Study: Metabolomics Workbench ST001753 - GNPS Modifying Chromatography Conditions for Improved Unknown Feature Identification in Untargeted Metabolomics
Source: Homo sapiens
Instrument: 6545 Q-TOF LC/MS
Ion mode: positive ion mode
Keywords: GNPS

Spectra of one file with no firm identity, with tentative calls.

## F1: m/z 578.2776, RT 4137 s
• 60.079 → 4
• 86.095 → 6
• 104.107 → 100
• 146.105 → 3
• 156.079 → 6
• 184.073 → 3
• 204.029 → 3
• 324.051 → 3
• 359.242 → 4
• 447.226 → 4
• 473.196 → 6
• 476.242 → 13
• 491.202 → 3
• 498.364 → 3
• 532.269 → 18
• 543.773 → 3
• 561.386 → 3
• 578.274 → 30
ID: Mass differences fit CH2O2 to 532.269. Fragments with one fitting formula: 104.107 C5H14NO+, 86.095 C5H12N+. Often a marker: 104.107 (choline); isomers are possible.

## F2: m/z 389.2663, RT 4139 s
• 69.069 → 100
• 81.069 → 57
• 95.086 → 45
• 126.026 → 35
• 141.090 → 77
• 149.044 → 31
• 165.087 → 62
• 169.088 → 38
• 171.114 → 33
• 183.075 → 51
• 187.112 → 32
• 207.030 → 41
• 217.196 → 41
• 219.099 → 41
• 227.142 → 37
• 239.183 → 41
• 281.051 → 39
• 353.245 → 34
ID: Mass differences fit 2 H2O to 353.245. Fragments with one fitting formula: 95.086 C7H11+, 69.069 C5H9+.

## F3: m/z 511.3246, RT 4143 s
• 69.070 → 13 (C5H9+)
• 104.107 → 57
• 127.150 → 7
• 184.071 → 23
• 195.103 → 8
• 199.020 → 25 (C6H8NaO6+)
• 199.079 → 8
• 217.030 → 64 (C6H10NaO7+)
• 303.106 → 10
• 335.289 → 100 (C20H40NaO2+)
• 336.267 → 7
• 336.291 → 8
• 357.655 → 8
• 427.239 → 9
• 446.233 → 7
• 446.799 → 8
• 465.041 → 7
• 511.323 → 51 (C26H48NaO8+ (precursor))
ID: Best ion formula, uncertain: C26H48NaO8+. Confidence 0.65.

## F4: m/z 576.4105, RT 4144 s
• 45.034 → 16 (C2H5O+)
• 57.071 → 15 (C4H9+)
• 76.040 → 16
• 87.043 → 17 (C4H7O2+)
• 89.060 → 90 (C4H9O2+)
• 104.106 → 38
• 131.068 → 17
• 133.087 → 100 (C6H13O3+)
• 177.109 → 14
• 184.071 → 26
• 233.188 → 27 (C16H25O+)
• 277.214 → 31 (C18H29O2+)
• 321.240 → 16
• 447.253 → 25
• 544.340 → 18
• 559.387 → 53 (C30H55O9+ loss of NH3)
• 560.387 → 13
• 576.407 → 37 (C30H58NO9+ (precursor))
ID: Best ion formula, uncertain: C30H58NO9+. Confidence 0.58.

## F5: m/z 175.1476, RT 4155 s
• 41.038 → 7 (C3H5+)
• 43.054 → 15 (C3H7+)
• 55.054 → 43 (C4H7+)
• 77.037 → 17 (C6H5+ loss of C7H14)
• 78.034 → 10
• 78.043 → 7
• 79.054 → 27 (C6H7+ loss of C7H12)
• 81.069 → 11 (C6H9+ loss of C7H10)
• 91.052 → 100
• 95.084 → 8
• 103.053 → 15 (C8H7+ loss of C5H12)
• 105.069 → 96 (C8H9+ loss of C5H10)
• 117.068 → 19
• 119.085 → 45 (C9H11+ loss of C4H8)
• 132.056 → 10
• 133.102 → 12 (C10H13+ loss of C3H6)
• 146.105 → 10
• 175.148 → 10 (C13H19+ (precursor))
ID: Ion formula C13H19+; adduct and structure open. Confidence 0.99.

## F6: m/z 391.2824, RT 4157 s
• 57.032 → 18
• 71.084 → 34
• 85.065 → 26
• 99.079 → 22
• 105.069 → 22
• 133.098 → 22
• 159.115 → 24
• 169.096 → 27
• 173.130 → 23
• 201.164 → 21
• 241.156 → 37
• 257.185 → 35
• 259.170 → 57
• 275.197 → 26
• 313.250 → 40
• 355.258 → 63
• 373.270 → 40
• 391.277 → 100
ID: Candidate ion formulas, none certain: C19H39N2O6+ (score 0.11, explains 86%). Fragments with one fitting formula: 105.069 C8H9+, 71.084 C5H11+.

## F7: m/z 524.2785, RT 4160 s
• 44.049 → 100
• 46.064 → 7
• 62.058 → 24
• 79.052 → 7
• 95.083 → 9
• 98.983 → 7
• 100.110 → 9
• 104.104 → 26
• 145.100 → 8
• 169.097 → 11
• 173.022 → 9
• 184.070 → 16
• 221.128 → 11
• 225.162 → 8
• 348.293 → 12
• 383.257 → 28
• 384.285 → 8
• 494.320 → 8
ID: Fragments with one fitting formula: 46.064 C2H8N+, 44.049 C2H6N+.

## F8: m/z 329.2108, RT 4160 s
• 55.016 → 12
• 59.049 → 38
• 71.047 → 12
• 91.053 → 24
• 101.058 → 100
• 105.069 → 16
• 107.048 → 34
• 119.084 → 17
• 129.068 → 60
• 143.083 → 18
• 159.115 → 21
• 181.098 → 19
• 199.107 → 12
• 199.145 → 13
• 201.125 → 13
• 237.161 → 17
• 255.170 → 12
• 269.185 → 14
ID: Fragments with one fitting formula: 59.049 C3H7O+.

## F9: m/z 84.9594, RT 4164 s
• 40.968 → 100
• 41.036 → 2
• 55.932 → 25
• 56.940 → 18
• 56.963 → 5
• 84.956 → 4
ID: Likely inorganic or metal-containing ion. Confidence 0.80.

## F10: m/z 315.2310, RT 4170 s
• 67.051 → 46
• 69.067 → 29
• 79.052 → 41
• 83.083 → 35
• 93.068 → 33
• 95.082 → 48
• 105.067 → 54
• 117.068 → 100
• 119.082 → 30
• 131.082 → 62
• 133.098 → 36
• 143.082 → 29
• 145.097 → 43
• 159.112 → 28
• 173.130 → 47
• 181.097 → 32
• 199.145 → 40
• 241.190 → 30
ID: Candidate ion formulas, none certain: C19H32NaO2+ (score 0.23, explains 74%).

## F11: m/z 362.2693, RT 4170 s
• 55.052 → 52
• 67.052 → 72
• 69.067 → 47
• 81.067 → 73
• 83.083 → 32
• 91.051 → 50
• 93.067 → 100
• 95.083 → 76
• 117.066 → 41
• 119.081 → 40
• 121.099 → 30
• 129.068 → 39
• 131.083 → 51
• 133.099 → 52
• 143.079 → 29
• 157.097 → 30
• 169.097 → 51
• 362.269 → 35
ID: Ion formula C22H36NO3+; adduct and structure open. This scan alone may not settle the call. Some main peaks are unassigned, so the spectrum may be mixed.

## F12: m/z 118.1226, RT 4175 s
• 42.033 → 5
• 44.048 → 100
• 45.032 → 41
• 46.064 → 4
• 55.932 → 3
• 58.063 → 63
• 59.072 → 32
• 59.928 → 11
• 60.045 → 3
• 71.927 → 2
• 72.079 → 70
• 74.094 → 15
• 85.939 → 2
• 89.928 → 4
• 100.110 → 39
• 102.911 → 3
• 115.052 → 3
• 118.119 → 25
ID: Best ion formula, uncertain: C6H16NO+. The call may need more than this one scan.

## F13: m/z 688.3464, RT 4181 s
• 67.055 → 2
• 83.085 → 2
• 93.068 → 2
• 152.070 → 3
• 206.100 → 3
• 220.034 → 29
• 250.042 → 2
• 268.056 → 11 (C8H15NO7P+)
• 286.067 → 9 (C8H17NO8P+)
• 304.078 → 10 (C8H19NO9P+)
• 385.271 → 100
• 386.274 → 10
• 475.563 → 2
• 604.302 → 14 (C32H47NO8P+ loss of CH8O4)
• 634.315 → 4
• 652.320 → 4
• 670.330 → 4
• 688.352 → 5 (C33H55NO12P+ (precursor))
ID: Best ion formula, uncertain: C33H55NO12P+. Confidence 0.66.
Ranked candidates for C33H54NO12P [M+H]+: CCC=CCC=CCC=CCC=CCC=CCC=CCCC(=O)OC(CO)COP(=O)(O)OCCNCC1(O)OCC(O)C(O)C1O, p=33%; CCC=CCC=CCC=CCC=CCC=CCC=CCCC(=O)OCC(O)COP(=O)(O)OCCNCC1(O)OCC(O)C(O)C1O, p=14%; none of these, p=53%

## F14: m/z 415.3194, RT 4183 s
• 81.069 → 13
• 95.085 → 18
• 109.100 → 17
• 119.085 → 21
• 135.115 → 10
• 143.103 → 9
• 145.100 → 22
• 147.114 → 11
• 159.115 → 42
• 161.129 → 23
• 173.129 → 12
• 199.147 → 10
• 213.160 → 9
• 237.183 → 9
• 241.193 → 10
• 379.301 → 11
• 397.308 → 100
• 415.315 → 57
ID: Candidate ion formulas, none certain: C25H44NaO3+ (score 0.13, explains 92%). Mass differences fit H2O to 397.308. Fragments with one fitting formula: 95.085 C7H11+, 81.069 C6H9+.

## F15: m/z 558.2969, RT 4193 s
• 81.090 → 1
• 86.096 → 38 (C5H12N+)
• 104.106 → 9 (C5H14NO+)
• 162.955 → 61 (C2H5KO4P+)
• 184.069 → 7
• 203.008 → 3
• 203.996 → 5
• 205.156 → 5
• 312.887 → 3
• 337.265 → 6
• 362.132 → 8
• 483.241 → 9
• 499.221 → 100 (C23H41KO7P+ loss of C3H9N)
• 499.537 → 2
• 500.227 → 18
• 518.232 → 13
• 543.322 → 3
• 558.295 → 94 (C26H50KNO7P+ (precursor))
ID: Probably LPC 18:2, C26H50NO7P, as [M+K]+. Confidence 0.76.
